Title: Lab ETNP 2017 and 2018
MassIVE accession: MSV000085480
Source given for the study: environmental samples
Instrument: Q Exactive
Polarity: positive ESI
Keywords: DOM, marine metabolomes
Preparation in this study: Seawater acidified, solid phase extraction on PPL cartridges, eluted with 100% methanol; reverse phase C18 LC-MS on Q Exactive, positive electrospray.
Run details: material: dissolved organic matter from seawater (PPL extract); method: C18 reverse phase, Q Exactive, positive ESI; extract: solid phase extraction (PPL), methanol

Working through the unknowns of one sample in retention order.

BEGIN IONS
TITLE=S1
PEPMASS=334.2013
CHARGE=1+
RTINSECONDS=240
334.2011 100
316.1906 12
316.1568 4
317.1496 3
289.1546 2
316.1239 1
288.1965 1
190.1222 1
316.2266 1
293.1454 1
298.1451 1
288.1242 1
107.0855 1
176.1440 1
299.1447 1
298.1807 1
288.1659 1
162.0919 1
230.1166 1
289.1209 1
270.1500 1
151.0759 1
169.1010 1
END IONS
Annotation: Likely formula C19H27NO4 ([M+H]+, ion C19H28NO4+). Confidence 0.83.
Peak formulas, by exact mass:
m/z 334.2011 precursor
m/z 316.1906 C19H26NO3+ (H2O lost)
m/z 298.1807 C19H24NO2+ (2 H2O lost)
m/z 288.1965 C18H26NO2+ (CH2O2 lost)
m/z 230.1166 C14H16NO2+
m/z 190.1222 C12H16NO+
m/z 176.1440 C12H18N+
m/z 169.1010 C13H13+
m/z 162.0919 C10H12NO+
m/z 151.0759 C9H11O2+
m/z 107.0855 C8H11+
Candidates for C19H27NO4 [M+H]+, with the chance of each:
Drotebanol, COc1ccc2c(c1OC)C13CCN(C)C(C2)C1(O)CCC(O)C3 (0.14)
C=C1CC(O)C2C(OC(=O)C2N2CCCCC2)C2C(C)C(=O)CC12 (0.06)
CC1CN2C(=O)C3CCCC4(O)C(O)CCC45C(=O)C1CC2C35C (0.04)
other (0.76)

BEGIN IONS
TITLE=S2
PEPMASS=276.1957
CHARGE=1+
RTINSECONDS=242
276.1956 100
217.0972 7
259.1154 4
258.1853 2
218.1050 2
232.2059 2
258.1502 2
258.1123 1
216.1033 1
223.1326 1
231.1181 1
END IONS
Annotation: Tentative composition C17H26NO2+.

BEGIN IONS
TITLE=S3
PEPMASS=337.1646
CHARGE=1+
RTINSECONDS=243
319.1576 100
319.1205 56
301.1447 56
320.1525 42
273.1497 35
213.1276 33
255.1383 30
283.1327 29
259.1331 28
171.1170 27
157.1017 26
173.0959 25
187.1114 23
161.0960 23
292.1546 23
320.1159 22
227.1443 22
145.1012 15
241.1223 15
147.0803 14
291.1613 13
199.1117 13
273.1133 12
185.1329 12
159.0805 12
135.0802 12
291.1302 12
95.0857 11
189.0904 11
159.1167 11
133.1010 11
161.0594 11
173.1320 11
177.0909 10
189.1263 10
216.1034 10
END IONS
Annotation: Mass differences fit 3 H2O to 283.1327, C6H12O6 to 157.1017. By mass alone: 173.1320 C13H17+, 171.1170 C13H15+, 159.1167 C12H15+, 157.1017 C12H13+, 145.1012 C11H13+, 135.0802 C9H11O+, 133.1010 C10H13+, 95.0857 C7H11+. No formula scored well. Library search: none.
